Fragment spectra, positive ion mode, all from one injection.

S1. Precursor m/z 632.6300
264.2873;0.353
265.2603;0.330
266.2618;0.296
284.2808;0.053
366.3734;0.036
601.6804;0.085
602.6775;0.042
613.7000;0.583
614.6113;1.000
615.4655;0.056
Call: Composition C42H82NO2+; not identified further. This scan alone may not settle the call. tR 3445 s.

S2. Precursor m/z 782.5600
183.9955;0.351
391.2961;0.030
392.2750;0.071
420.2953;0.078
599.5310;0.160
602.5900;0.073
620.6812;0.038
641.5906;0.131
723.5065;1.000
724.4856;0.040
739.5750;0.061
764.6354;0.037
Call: Ion formula probably C42H82NNaO8P+. This scan alone may not settle the call. Some main peaks are unassigned, so the spectrum may be mixed. tR 3455 s.

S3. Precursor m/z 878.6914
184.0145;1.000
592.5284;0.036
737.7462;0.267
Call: Ion formula probably C52H97NO7P+. This scan alone may not settle the call. Confidence 0.70. tR 3458 s.
Annotated peaks: 184.0145 C7H7NO3P+

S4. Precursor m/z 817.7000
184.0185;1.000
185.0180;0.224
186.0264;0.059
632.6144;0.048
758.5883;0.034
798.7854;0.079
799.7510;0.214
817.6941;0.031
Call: Ion formula probably C47H96N2O6P+. The selected precursor is its M+2 isotope peak. tR 3471 s.

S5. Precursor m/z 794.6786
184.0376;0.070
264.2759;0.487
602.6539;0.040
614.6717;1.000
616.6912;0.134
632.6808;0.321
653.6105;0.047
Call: Ion formula probably C48H92NO7+. tR 3479 s.

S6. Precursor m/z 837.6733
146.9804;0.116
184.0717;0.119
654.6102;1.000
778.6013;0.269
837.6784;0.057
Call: Probably SM 42:1;O2, C47H95N2O6P, as [M+Na]+. Confidence 0.81. tR 3483 s.
Annotated peaks: 146.9804 C2H5NaO4P+; 654.6102 C42H81NNaO2+; 778.6013 C44H86NNaO6P+ (loss of C3H9N); 837.6784 C47H95N2NaO6P+ (precursor)

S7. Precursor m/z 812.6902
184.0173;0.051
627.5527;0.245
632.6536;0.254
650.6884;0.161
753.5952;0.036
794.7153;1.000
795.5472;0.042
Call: Composition C48H94NO8+; not identified further. This scan alone may not settle the call. Some main peaks are unassigned, so the spectrum may be mixed. tR 3486 s.

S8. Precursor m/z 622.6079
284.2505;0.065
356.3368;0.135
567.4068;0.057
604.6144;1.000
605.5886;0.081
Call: Composition C40H80NO3+; not identified further. This scan alone may not settle the call. tR 3488 s.

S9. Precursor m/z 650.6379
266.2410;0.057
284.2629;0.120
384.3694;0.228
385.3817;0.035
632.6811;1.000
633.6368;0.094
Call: Ion formula probably C42H84NO3+. This scan alone may not settle the call. tR 3496 s.

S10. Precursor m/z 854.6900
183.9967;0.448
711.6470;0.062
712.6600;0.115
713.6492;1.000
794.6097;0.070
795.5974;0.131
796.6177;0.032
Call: Ion formula probably C50H97NO7P+. This scan alone may not settle the call. tR 3517 s.

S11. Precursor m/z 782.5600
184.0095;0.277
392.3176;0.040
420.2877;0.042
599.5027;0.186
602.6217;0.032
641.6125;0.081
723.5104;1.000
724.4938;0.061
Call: Tentatively the lipid PC 34:1 (C42H82NO8P, [M+Na]+). This scan alone may not settle the call. Confidence 0.51. tR 3522 s.
Annotated peaks: 420.2877 C28H38NO2+

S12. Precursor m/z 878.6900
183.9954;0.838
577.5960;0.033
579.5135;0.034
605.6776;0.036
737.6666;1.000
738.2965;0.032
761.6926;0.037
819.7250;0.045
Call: Ion formula probably C52H97NO7P+. This scan alone may not settle the call. Confidence 0.69. tR 3525 s.

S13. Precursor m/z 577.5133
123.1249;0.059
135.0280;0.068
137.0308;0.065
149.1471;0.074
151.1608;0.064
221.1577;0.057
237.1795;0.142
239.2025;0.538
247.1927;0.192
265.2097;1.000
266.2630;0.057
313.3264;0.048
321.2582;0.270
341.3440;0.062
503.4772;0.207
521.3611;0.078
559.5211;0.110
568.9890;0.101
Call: Ion formula probably C37H69O4+. This scan alone may not settle the call. tR 3529 s.

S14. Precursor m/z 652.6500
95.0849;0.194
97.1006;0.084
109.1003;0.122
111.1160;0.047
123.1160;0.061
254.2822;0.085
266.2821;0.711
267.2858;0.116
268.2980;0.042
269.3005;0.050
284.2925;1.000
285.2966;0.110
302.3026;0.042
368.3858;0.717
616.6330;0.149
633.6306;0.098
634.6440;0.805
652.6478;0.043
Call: Low-mass fragments fit 123.1160 C9H15+, 109.1003 C8H13+, 97.1006 C7H13+, 95.0849 C7H11+. Formula: undetermined. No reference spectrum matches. tR 3540 s.

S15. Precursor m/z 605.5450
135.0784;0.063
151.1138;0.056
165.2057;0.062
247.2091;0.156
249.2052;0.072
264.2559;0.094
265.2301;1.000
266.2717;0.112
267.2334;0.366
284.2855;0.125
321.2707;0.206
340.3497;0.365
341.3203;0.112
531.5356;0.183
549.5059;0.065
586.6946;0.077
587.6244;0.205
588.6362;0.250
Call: Composition C39H73O4+; not identified further. This scan alone may not settle the call. tR 3548 s.

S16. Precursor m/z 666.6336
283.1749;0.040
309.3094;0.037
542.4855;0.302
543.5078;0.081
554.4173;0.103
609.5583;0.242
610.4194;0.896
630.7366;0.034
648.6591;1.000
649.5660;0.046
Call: Ion formula probably C42H84NO4+. Some main peaks are unassigned, so the spectrum may be mixed. tR 3572 s.

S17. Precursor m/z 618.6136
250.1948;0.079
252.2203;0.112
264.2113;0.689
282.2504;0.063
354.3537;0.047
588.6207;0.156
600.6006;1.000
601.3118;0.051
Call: Ion formula probably C41H80NO2+. tR 3578 s.

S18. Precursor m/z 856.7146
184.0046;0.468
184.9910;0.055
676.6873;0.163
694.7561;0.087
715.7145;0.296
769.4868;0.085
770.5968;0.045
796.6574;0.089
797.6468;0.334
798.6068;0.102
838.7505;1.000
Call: Ion formula probably C50H98NO9+. This scan alone may not settle the call. tR 3591 s.

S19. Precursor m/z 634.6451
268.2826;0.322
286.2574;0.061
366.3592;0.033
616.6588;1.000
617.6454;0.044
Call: Ion formula probably C42H84NO2+. Some main peaks are unassigned, so the spectrum may be mixed. tR 3592 s.

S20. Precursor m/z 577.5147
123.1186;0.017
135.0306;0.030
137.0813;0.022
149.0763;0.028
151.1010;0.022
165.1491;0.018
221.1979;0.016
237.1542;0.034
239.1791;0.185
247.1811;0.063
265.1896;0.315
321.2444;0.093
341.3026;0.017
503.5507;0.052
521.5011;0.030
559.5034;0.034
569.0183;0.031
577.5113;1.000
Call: Losses from the precursor: H2O to 559.5034. Low-mass fragments fit 137.0813 C6H9N4+. Formula: undetermined. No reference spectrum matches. tR 3593 s.

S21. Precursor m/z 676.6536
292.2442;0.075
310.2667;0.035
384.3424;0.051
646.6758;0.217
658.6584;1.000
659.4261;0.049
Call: Ion formula probably C44H86NO3+. Some main peaks are unassigned, so the spectrum may be mixed. tR 3604 s.

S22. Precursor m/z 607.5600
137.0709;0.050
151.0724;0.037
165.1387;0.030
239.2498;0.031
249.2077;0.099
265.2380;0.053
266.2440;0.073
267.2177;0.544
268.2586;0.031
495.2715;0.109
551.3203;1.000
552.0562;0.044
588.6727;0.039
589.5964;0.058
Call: Composition C39H75O4+; not identified further. This scan alone may not settle the call. tR 3617 s.

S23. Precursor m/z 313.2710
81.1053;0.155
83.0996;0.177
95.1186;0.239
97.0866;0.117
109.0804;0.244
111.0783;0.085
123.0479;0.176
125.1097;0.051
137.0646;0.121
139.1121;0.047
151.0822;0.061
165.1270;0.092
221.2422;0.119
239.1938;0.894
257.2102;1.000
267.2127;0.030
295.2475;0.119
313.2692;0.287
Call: Ion formula probably C19H37O3+. Some main peaks are unassigned, so the spectrum may be mixed. tR 3618 s.

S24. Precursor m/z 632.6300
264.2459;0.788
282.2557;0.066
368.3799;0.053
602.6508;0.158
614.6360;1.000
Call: Ion formula probably C42H82NO2+. This scan alone may not settle the call. Some main peaks are unassigned, so the spectrum may be mixed. tR 3634 s.

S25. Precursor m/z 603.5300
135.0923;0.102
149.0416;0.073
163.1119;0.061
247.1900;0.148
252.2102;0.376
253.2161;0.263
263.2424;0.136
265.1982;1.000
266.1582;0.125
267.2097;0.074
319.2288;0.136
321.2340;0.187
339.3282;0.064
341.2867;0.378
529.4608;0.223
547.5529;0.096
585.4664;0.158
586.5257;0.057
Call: Composition C39H71O4+; not identified further. This scan alone may not settle the call. tR 3637 s.

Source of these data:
Organism: Homo sapiens
Acquired on: LTQ Orbitrap Velos
Preparation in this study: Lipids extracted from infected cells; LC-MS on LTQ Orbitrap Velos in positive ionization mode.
Sample: dose: MOI 5; treatment: mock infection; method: lipidomics, positive ionization, LTQ Orbitrap Velos; material: cells; strain: 2B4; time: 60 h post-infection
Project: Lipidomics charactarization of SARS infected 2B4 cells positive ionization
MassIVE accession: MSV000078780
